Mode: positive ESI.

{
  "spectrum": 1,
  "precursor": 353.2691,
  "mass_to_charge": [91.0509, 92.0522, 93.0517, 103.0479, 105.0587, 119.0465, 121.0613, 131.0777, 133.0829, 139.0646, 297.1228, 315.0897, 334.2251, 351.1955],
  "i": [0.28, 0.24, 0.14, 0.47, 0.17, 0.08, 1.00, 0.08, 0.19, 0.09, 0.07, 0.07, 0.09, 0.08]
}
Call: Best ion formula, uncertain: C21H37O4+. This ion alone may not settle the call. Some main peaks are unassigned, so the spectrum may be mixed. Elutes at 1569 s.

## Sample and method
Organisms in the study include: Salinispora, Pseudomonas stutzeri, Pseudomonas plecoglossicida, Bacillus velezensis
Instrument: micrOTOF-Q II
Preparation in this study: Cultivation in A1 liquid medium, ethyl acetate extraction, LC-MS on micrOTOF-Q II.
Material: culture extract
Medium: A1 liquid medium
Extract: ethyl acetate
Data set: Dataset Creation from GNPS Molcular Networking - LOTE03
